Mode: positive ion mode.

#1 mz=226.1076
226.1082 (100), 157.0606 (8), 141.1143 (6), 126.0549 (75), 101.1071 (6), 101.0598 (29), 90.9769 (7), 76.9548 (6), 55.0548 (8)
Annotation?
Ion formula probably C11H16NO4+. Eluted at 129 s.
Ranked candidates for C11H15NO4 [M+H]+: 5-(3-hydroxy-2-methyl-4-oxo-1-pyridinyl)pentanoic acid, Cc1c(O)c(=O)ccn1CCCCC(=O)O 35%; something else 65%
Assigned peaks: 226.1082: precursor; 126.0549: C6H8NO2+; 101.0598: C5H9O2+; 55.0548: C4H7+

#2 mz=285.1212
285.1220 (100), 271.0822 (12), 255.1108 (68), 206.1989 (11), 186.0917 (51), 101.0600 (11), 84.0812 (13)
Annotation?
Ion C14H18N2NaO3+, likely [M+Na]+ of C14H18N2O3; structure open. This scan alone may not settle the call. Eluted at 137 s.
Assigned peaks: 285.1220: precursor; 255.1108: C13H16N2NaO2+ loss of CH2O; 186.0917: C12H12NO+ loss of C2H6NNaO2; 101.0600: C5H9O2+; 84.0812: C5H10N+

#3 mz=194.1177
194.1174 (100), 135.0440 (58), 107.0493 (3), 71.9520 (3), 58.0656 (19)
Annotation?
[M]+ of C11H16NO2; best candidate, uncertain: (4-carboxyphenyl)methyl-trimethylazanium, C[N+](C)(C)Cc1ccc(C(=O)O)cc1. Eluted at 141 s.
Ranked candidates for C11H16NO2 [M]+: (4-carboxyphenyl)methyl-trimethylazanium, C[N+](C)(C)Cc1ccc(C(=O)O)cc1 58%; (3-carboxyphenyl)methyl-trimethylazanium, C[N+](C)(C)Cc1cccc(C(=O)O)c1 6%; something else 36%
Assigned peaks: 194.1174: precursor; 135.0440: C8H7O2+ loss of C3H9N; 107.0493: C7H7O+ loss of C4H9NO; 58.0656: C3H8N+

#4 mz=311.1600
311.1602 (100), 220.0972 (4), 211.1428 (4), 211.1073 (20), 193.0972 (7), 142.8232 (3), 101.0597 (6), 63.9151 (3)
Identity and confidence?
Ion C15H23N2O5+, likely [M+H]+ of C15H22N2O5; structure open. This scan alone may not settle the call. Eluted at 138 s.
Assigned peaks: 311.1602: precursor; 220.0972: C12H14NO3+ loss of C3H9NO2; 211.1073: C10H15N2O3+; 193.0972: C10H13N2O2+; 101.0597: C5H9O2+

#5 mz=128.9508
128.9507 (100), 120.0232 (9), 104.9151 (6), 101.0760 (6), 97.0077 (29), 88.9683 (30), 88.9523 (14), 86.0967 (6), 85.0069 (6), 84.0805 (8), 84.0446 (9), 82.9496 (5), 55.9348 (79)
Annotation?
Likely inorganic or metal-containing ion. Eluted at 143 s.

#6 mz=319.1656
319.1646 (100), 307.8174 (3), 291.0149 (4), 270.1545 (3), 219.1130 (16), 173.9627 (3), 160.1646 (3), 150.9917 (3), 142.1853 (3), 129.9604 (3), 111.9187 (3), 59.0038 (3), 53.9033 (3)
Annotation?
Ion formula probably C17H23N2O4+. This scan alone may not settle the call. Eluted at 143 s.

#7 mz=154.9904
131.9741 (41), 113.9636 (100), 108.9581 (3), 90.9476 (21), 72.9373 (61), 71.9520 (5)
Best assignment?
Likely inorganic or metal-containing ion. Eluted at 138 s.

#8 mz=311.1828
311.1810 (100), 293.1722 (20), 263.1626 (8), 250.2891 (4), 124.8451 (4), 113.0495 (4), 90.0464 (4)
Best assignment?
Ion formula probably C15H28NaO5+. Eluted at 155 s.
Assigned peaks: 311.1810: precursor; 293.1722: C15H26NaO4+ loss of H2O; 263.1626: C14H24NaO3+ loss of CH4O2; 90.0464: C7H6+•

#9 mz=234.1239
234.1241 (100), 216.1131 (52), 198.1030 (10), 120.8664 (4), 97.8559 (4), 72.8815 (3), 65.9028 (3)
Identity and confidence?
Ion C12H16N3O2+, likely [M+H]+ of C12H15N3O2; structure open. This scan alone may not settle the call. Eluted at 136 s.
Assigned peaks: 234.1241: precursor; 216.1131: C12H14N3O+ loss of H2O; 198.1030: C12H12N3+ loss of 2 H2O

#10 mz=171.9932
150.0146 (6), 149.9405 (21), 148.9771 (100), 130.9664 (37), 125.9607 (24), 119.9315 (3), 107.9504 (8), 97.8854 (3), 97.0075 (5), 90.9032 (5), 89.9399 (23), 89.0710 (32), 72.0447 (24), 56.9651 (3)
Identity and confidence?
Likely inorganic or metal-containing ion. Eluted at 133 s.

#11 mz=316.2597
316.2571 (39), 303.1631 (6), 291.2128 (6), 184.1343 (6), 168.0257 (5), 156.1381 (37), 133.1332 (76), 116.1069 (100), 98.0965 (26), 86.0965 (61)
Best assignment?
Candidate ion formulas, none certain: C16H34N3O3+ (80% of fragment height). If right, neutral C16H33N3O3, [M+H]+. Assuming C16H34N3O3+: fragment formulas: 156.1381 C9H18NO+, 133.1332 C6H17N2O+, 116.1069 C6H14NO+, 98.0965 C6H12N+, 86.0965 C5H12N+. Eluted at 139 s.

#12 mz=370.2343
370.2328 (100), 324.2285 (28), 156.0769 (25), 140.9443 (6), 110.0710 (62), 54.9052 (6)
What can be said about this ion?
Ion formula probably C18H32N3O5+. Likely class: Carboxylic acids and derivatives. Eluted at 154 s.
Assigned peaks: 370.2328: precursor; 324.2285: C17H30N3O3+ loss of CH2O2; 156.0769: C6H10N3O2+; 110.0710: C5H8N3+

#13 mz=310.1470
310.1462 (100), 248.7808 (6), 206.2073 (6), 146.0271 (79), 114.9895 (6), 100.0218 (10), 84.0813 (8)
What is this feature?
Ion formula probably C16H24NO3S+. This scan alone may not settle the call. Eluted at 126 s.
Ranked candidates for C16H23NO3S [M+H]+: CCC(C)(C)c1ccc(OCC2NC(C(=O)O)CS2)cc1 24%; Cc1ccc(C(C)(C)C)c(OCC2NC(C(=O)O)CS2)c1 7%; something else 69%
Assigned peaks: 310.1462: precursor; 146.0271: C5H8NO2S+; 100.0218: C4H6NS+; 84.0813: C5H10N+

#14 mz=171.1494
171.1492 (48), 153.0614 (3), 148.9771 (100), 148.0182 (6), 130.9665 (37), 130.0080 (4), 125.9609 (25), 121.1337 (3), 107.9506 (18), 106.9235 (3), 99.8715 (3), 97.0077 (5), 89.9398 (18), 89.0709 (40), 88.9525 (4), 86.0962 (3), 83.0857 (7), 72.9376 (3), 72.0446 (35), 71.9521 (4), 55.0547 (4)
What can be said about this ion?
Ion formula probably C9H19N2O+. Much of the strong signal is not assigned to this ion. Eluted at 149 s.

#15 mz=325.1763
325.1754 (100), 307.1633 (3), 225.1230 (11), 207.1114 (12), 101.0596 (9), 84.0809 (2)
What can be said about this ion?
Ion formula probably C16H25N2O5+. This scan alone may not settle the call. Eluted at 144 s.
Assigned peaks: 325.1754: precursor; 225.1230: C11H17N2O3+; 101.0596: C5H9O2+; 84.0809: C5H10N+

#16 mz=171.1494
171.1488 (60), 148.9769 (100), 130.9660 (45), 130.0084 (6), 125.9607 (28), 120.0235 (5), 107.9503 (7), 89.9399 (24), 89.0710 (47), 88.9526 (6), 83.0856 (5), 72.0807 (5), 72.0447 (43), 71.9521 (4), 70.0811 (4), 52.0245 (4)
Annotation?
Ion formula probably C9H19N2O+. Much of the strong signal is not assigned to this ion. Eluted at 128 s.

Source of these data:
Organism: Rattus
Mass spectrometer: Q Exactive
Preparation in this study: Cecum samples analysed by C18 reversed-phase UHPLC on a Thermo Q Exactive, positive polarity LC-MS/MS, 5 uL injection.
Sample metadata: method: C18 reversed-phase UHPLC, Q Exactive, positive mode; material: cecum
Study: SEED - Rat Cecum
